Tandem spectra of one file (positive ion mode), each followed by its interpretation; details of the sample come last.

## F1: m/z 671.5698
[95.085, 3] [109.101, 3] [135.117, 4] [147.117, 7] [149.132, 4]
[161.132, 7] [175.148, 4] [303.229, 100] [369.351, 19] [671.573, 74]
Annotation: A weak lead: CE 18:2, C45H76O2, [M+Na]+. RT = 28.2 min.
Annotated peaks: 147.117: C11H15+; 161.132: C12H17+; 303.229: C18H32NaO2+; 369.351: C27H45+; 671.573: C45H76NaO2+ precursor

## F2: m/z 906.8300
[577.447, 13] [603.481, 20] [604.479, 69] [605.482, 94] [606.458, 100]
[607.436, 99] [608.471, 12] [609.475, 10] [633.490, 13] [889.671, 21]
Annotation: Tentative composition C57H110NO6+. What was isolated is the M+2 isotope of that ion. RT = 28.4 min

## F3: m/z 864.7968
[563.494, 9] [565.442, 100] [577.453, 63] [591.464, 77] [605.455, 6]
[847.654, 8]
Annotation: Ion formula C54H106NO6+; adduct and structure open. A better scan would help confirm this. Some main peaks are unassigned, so the spectrum may be mixed. RT = 28.0 min

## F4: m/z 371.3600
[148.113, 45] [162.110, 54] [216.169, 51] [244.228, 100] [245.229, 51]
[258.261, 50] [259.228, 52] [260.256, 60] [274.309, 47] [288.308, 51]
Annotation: Low-mass fragments fit 148.113 C10H14N+. RT = 28.2 min

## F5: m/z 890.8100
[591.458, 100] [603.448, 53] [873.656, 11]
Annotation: Tentative composition C56H108NO6+. Some main peaks are unassigned, so the spectrum may be mixed. RT = 28.0 min

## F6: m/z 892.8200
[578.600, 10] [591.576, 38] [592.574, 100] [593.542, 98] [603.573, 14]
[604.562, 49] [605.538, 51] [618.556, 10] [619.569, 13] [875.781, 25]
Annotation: Tentative composition C56H108NO6+. What was isolated is the M+2 isotope of that ion. RT = 28.1 min

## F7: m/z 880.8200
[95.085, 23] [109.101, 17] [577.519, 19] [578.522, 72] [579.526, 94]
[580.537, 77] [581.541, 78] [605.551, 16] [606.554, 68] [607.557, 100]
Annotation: Ion formula C55H108NO6+; adduct and structure open. What was isolated is the M+2 isotope of that ion. RT = 28.4 min

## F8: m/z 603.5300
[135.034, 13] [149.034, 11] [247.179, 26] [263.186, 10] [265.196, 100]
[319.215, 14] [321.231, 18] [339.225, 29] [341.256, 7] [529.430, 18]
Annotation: Ion formula C39H71O4+; adduct and structure open. A better scan would help confirm this. RT = 28.4 min

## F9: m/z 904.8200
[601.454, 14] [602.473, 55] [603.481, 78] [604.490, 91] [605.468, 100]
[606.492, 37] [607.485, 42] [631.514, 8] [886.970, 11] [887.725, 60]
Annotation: Tentative composition C57H108NO6+. What was isolated is the M+2 isotope of that ion. RT = 28.0 min

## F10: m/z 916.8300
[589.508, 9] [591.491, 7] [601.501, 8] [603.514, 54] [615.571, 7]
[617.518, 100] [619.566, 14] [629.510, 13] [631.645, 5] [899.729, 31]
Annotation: Ion formula C58H110NO6+; adduct and structure open. RT = 28.1 min

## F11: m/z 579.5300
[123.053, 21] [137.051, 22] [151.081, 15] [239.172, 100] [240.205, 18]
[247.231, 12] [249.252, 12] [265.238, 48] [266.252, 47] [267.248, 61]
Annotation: Ion formula C37H71O4+; adduct and structure open. A better scan would help confirm this. RT = 28.3 min

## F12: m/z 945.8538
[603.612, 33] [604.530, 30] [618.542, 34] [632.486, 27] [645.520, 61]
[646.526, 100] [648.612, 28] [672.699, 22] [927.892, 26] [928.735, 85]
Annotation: Tentative composition C59H113N2O6+. Another ion of the same compound would help confirm this. RT = 28.4 min

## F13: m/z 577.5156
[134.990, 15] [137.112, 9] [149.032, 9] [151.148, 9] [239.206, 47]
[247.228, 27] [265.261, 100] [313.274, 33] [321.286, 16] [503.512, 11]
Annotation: Ion formula C37H69O4+; adduct and structure open. A better scan would help confirm this. RT = 28.0 min

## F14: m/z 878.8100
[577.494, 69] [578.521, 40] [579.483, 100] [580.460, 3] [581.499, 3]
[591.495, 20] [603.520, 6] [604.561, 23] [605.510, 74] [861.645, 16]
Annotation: Tentative composition C55H108NO6+. Some main peaks are unassigned, so the spectrum may be mixed. RT = 28.2 min

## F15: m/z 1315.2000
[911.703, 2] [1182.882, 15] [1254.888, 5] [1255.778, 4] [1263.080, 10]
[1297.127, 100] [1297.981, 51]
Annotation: Ion formula C90H156NO4+; adduct and structure open. Another ion of the same compound would help confirm this. Some main peaks are unassigned, so the spectrum may be mixed. RT = 28.2 min

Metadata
Source: Homo sapiens
Acquired on: LTQ Velos ETD
Method: LC-MS/MS lipidomics positive mode
Material: blood plasma
Clinical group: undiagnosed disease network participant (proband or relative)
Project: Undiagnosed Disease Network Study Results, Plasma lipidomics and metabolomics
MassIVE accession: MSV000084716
